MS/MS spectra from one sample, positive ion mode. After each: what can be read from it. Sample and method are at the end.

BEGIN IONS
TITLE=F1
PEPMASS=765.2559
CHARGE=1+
765.2564 999 precursor
603.2032 239 C28H36NaO13+
604.2077 79
185.0445 35 C8H9O5+
441.1587 34
602.2071 25 C23H38O18+•
440.1522 25
605.2253 12
309.0978 10 C15H17O7+
249.1153 10
449.1523 10 C15H29O15+
349.0748 9
601.1934 8
442.1583 8
584.1859 7
386.1562 7
302.8048 6
325.0750 6
END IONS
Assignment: [M+Na]+ of C34H46O18; probably Eleutheroside E, COc1cc(C2OCC3C(c4cc(OC)c(OC5OC(CO)C(O)C(O)C5O)c(OC)c4)OCC23)cc(OC)c1OC1OC(CO)C(O)C(O)C1O or a near isomer. Class: Lignan glycosides. Confidence 0.76. RT 2.3 min.
Candidates for C34H46O18 [M+Na]+, with the chance of each: 0.76 Eleutheroside E, COc1cc(C2OCC3C(c4cc(OC)c(OC5OC(CO)C(O)C(O)C5O)c(OC)c4)OCC23)cc(OC)c1OC1OC(CO)C(O)C(O)C1O | 0.24 something else

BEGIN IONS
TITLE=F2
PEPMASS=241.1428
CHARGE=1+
99.0444 999 C5H7O2+
125.0961 412
107.0858 291 C8H11+
143.1067 95 C8H15O2+ (C5H6O2 lost)
123.0821 91
165.0912 80 C10H13O2+ (C3H8O2 lost)
241.1457 80 precursor
223.1359 78
121.1015 68 C9H13+
109.0663 67
95.0862 60 C7H11+
127.0754 58 C7H11O2+
149.0982 57
93.0704 57 C7H9+
95.0497 55 C6H7O+
207.1381 55
81.0706 55 C6H9+
194.9437 54
END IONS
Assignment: Ion C13H21O4+, likely [M+H]+ of C13H20O4; structure open. Confidence 0.83. RT 2.4 min.
Candidates for C13H20O4 [M+H]+, with the chance of each: 0.13 6,6-dimethylundecane-2,5,7,10-tetrone, CC(=O)CCC(=O)C(C)(C)C(=O)CCC(C)=O (in silico) | 0.08 tridecane-2,5,9,12-tetrone, CC(=O)CCC(=O)CCCC(=O)CCC(C)=O | 0.03 CC12CCC3(OO1)C(C)(C)CCC(=O)C3(C)O2 | 0.76 something else

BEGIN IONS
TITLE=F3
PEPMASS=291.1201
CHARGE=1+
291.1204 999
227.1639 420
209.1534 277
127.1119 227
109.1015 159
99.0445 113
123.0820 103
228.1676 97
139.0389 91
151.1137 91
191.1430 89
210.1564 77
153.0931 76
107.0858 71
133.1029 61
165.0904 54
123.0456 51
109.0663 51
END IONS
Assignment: Best ion formula, uncertain: C14H20NaO5+. Possibly formed in the source. RT 2.5 min.

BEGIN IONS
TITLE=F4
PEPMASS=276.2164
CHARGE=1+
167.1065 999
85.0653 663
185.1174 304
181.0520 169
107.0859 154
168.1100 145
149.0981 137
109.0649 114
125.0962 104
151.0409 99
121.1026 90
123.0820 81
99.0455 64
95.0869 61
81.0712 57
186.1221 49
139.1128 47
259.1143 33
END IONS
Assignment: Best ion formula, uncertain: C14H30NO4+. Much of the strong signal is not assigned to this ion. RT 2.6 min.

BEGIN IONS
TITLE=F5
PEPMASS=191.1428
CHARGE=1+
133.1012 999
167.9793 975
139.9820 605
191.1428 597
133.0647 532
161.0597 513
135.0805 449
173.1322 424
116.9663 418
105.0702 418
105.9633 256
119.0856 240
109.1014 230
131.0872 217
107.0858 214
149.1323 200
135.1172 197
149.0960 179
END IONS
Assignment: Ion formula C13H19O+; adduct and structure open. RT 2.6 min.

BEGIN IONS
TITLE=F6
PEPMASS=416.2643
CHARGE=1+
133.1012 999 C10H13+
191.1428 808 C13H19O+
209.1533 514 C13H21O2+
137.0960 445 C9H13O+
192.1465 130
167.0723 119 C12H9N+•
134.1062 112
181.0518 111 C12H7NO+•
107.0870 98
149.1343 95
99.0453 94
210.1593 76
135.0814 63 C9H11O+
109.0656 57 C7H9O+
165.0563 43
123.0817 42
123.0450 39
153.0921 38
END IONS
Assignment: Ion C21H38NO7+, likely [M+NH4]+ of C21H34O7; structure open. Confidence 0.70. RT 2.7 min.

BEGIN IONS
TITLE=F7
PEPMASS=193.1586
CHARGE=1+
135.0441 999
135.1168 943 C10H15+ (C3H6O lost)
193.1586 780 precursor
161.0618 556
119.0857 525 C9H11+ (C4H10O lost)
133.0648 497
109.1014 459 C8H13+ (C5H8O lost)
133.1012 427 C10H13+ (C3H8O lost)
175.1481 416 C13H19+ (H2O lost)
107.0858 391 C8H11+ (C5H10O lost)
105.0703 387 C8H9+ (C5H12O lost)
95.0860 338 C7H11+ (C6H10O lost)
135.0805 292 C9H11O+ (C4H10 lost)
137.0961 256 C9H13O+ (C4H8 lost)
121.1015 244 C9H13+ (C4H8O lost)
109.0663 216
123.0806 212
93.0714 211
END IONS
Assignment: Ion formula C13H21O+; adduct and structure open. Confidence 1.00. RT 2.8 min.
Candidates for C13H20O [M+H]+, with the chance of each: 0.12 Ionone, CC(=O)C=CC1C(C)=CCCC1(C)C | 0.88 something else

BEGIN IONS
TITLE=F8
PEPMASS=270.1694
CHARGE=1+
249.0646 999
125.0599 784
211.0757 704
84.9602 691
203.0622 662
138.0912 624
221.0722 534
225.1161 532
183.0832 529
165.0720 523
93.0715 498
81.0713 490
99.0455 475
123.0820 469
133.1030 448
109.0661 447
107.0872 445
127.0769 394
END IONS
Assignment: Small ions: 125.0599 C7H9O2+. RT 2.8 min.

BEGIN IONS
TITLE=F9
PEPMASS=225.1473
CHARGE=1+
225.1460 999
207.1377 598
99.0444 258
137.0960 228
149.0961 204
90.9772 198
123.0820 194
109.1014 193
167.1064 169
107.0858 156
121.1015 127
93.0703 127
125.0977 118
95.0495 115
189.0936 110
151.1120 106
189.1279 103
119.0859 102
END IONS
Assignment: Neutral losses: H2O to 207.1377, 2 H2O to 189.1279. Candidate ion formulas, none certain: C13H21O3+, score 0.81. Assuming C13H21O3+: peaks explained: 207.1377 C13H19O2+, 189.1279 C13H17O+, 167.1064 C10H15O2+, 151.1120 C10H15O+, 149.0961 C10H13O+, 137.0960 C9H13O+, 121.1015 C9H13+, 119.0859 C9H11+, 109.1014 C8H13+, 107.0858 C8H11+, 99.0444 C5H7O2+, 95.0495 C6H7O+, 93.0703 C7H9+. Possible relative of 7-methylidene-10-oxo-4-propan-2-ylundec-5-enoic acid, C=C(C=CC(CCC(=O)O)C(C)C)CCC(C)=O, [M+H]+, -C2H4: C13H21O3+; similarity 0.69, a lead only. RT 2.8 min.

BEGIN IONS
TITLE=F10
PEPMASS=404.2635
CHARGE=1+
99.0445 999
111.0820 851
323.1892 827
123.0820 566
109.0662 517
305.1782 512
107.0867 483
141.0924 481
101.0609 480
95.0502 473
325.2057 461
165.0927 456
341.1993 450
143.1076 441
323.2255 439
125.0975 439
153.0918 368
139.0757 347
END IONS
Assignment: Best ion formula, uncertain: C20H38NO7+. RT 2.9 min.

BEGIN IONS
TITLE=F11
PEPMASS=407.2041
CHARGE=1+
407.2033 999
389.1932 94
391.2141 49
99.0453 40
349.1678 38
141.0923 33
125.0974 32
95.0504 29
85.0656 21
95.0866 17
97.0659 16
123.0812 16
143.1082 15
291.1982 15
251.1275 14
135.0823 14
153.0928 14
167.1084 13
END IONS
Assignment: Ion formula C20H32NaO7+; adduct and structure open. This scan alone may not settle the call. RT 2.9 min.

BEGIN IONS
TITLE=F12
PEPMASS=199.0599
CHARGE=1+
140.0466 999 C7H8O3+•
155.0700 257 C8H11O3+ (CO2 lost)
95.0495 218 C6H7O+
123.0442 180 C7H7O2+ (C2H4O3 lost)
141.0519 92
128.9524 79
146.9612 67
181.0495 51 C9H9O4+ (H2O lost)
125.0026 39
100.0760 37
158.9614 37
135.9452 32
125.0232 29
199.0630 27
158.0048 24
180.1407 24
167.0363 22
153.9563 22
END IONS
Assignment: Tentatively Syringic acid, COc1cc(C(=O)O)cc(OC)c1O or a related isomer (C9H10O5, [M+H]+). Class: Benzene and substituted derivatives. Confidence 0.54. RT 2.9 min.
Candidates for C9H10O5 [M+H]+, with the chance of each: 0.31 Syringic acid, COc1cc(C(=O)O)cc(OC)c1O | 0.18 3-Hydroxy-4,5-dimethoxybenzoic acid, COc1cc(C(=O)O)cc(O)c1OC | 0.51 something else

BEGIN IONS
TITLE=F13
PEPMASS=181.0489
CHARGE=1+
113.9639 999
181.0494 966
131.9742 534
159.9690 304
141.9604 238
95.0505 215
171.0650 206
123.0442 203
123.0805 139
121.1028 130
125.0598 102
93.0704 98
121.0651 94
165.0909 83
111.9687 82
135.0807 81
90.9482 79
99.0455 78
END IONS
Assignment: Ion formula C9H9O4+; adduct and structure open. Possibly formed in the source. Much of the strong signal is not assigned to this ion. RT 3.0 min.

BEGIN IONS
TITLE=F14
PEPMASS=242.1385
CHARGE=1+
196.1331 999 C11H18NO2+ (CH2O2 lost)
242.1384 233 precursor
168.1381 196 C10H18NO+ (C2H2O3 lost)
197.1365 117
207.1411 102
123.1170 71 C9H15+
95.0859 68 C7H11+
225.1486 66
123.0807 66
130.0499 54 C5H8NO3+
81.0705 52 C6H9+
125.0961 51
99.0444 47 C5H7O2+
84.0456 42
97.0662 41
83.0504 41
109.1028 38
107.0870 38
END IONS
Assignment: Ion C12H20NO4+, likely [M+H]+ of C12H19NO4; structure open. Confidence 0.80. RT 3.0 min.
Candidates for C12H19NO4 [M+H]+, with the chance of each: 0.07 CCC(C)(C)C(=O)C(=O)N1CCCC1C(=O)O | 0.04 CCCCCCC(=O)N1C(=O)CCC1C(=O)O (in silico) | 0.89 something else

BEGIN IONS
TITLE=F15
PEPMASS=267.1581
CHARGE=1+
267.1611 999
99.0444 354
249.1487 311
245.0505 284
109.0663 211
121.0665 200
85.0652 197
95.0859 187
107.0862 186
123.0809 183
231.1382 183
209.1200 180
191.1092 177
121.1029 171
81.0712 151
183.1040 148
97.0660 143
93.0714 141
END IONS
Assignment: Ion formula C15H23O4+; adduct and structure open. This scan alone may not settle the call. RT 3.1 min.

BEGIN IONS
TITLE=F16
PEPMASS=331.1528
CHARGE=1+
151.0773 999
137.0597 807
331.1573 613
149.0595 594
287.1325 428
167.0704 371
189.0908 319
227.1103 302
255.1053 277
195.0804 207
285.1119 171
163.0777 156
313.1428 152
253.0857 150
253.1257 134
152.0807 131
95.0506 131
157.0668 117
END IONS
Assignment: Neutral losses: H2O to 313.1428, C2H6O to 285.1119. RT 3.1 min.

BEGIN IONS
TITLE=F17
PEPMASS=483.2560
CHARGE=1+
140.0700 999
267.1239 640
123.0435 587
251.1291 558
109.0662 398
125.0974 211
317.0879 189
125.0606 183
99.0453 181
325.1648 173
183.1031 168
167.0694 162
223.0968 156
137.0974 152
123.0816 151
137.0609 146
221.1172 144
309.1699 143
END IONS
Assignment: Small ions: 125.0606 C7H9O2+. RT 3.3 min.

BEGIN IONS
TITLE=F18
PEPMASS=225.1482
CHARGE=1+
225.1484 999 precursor
90.9771 920
85.0653 770 C5H9O+
155.1067 738 C9H15O2+ (C4H6O lost)
123.0806 545
207.1377 438 C13H19O2+ (H2O lost)
109.1015 399 C8H13+
107.0860 347 C8H11+
99.0444 301 C5H7O2+
149.0962 295 C10H13O+ (C3H8O2 lost)
133.1030 290
180.1409 284
109.0651 281 C7H9O+
95.0869 265
121.1014 265 C9H13+
93.0704 230 C7H9+
125.0964 225
163.1115 221 C11H15O+ (C2H6O2 lost)
END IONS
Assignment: Ion C13H21O3+, likely [M+H]+ of C13H20O3; structure open. Confidence 0.79. RT 3.3 min.

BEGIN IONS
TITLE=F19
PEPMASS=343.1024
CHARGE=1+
181.0493 999 C9H9O4+
182.0526 138
163.0775 110
105.0350 68
155.0704 67 C8H11O3+
140.0469 63
99.0446 54 C5H7O2+
155.1086 50
85.0296 50
281.1792 49
95.0868 44
95.0506 42
125.0977 40
107.0867 38
199.0629 35
137.0615 35
93.0712 35
153.0932 35
END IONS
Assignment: Ion C15H19O9+, likely [M+H-H2O]+ of C15H20O10; structure open. This scan alone may not settle the call. Confidence 0.76. RT 3.4 min.
Candidates for C15H20O10 [M+H-H2O]+, with the chance of each: 0.41 COc1cc(C(=O)OCC2OC(O)C(O)C(O)C2O)cc(OC)c1O | 0.07 Benzoic acid + 1O, 2MeO, O-Hex, COc1cc(C(=O)OC2OC(CO)C(O)C(O)C2O)cc(OC)c1O | 0.03 COc1cc(C(=O)OC2C(O)OC(CO)C(O)C2O)cc(OC)c1O | 0.49 something else

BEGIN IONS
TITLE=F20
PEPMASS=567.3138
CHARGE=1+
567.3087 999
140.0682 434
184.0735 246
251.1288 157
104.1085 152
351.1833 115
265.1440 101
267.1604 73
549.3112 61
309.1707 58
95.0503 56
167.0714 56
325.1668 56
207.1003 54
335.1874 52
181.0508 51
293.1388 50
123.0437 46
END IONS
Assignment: Small ions: 167.0714 C9H11O3+. RT 3.4 min.

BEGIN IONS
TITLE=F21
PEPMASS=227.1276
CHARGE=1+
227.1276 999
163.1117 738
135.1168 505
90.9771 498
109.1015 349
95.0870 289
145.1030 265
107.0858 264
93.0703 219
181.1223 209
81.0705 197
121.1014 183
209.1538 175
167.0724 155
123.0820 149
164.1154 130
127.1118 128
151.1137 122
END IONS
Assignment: Ion C12H19O4+, likely [M+H]+ of C12H18O4; structure open. RT 3.4 min.

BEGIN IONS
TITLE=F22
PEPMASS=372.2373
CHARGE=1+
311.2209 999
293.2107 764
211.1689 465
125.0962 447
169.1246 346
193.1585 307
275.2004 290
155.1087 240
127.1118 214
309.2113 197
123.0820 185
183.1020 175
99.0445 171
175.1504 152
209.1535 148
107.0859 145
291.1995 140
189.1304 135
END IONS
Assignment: Candidate ion formulas, none certain: C19H34NO6+, score 0.63. Assuming C19H34NO6+: assigned ions: 311.2209 C18H31O4+, 293.2107 C18H29O3+, 275.2004 C18H27O2+, 211.1689 C13H23O2+, 209.1535 C13H21O2+, 193.1585 C13H21O+, 183.1020 C10H15O3+, 127.1118 C8H15O+, 107.0859 C8H11+, 99.0445 C5H7O2+. RT 3.5 min.

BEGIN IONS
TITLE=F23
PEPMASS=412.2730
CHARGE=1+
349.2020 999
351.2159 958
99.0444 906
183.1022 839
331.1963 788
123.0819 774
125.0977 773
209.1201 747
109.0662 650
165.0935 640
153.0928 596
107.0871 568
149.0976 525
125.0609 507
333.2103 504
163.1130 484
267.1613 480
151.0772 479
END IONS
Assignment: Small ions: 99.0444 C5H7O2+. RT 3.5 min.

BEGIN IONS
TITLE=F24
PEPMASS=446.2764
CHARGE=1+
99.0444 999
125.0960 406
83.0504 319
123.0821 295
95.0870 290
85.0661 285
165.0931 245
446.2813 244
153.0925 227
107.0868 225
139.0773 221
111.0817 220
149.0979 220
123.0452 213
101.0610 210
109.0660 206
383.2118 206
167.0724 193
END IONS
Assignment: Small ions: 99.0444 C5H7O2+. RT 3.5 min.

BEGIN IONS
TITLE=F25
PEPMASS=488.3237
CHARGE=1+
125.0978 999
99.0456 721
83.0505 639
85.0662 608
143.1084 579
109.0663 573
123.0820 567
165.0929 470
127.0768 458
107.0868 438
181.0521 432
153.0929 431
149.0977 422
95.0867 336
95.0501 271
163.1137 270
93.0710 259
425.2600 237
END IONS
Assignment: Small ions: 95.0501 C6H7O+. RT 3.6 min.

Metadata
Source given for the study: drinking fountain
Acquired on: Q Exactive
Preparation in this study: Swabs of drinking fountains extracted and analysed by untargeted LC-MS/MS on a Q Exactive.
Setting: public drinking fountain
Material: drinking fountain swab
Study: Wide MS Course Human Habitat Group 5
Keywords: Metabolomics, Meta-metabolimcs
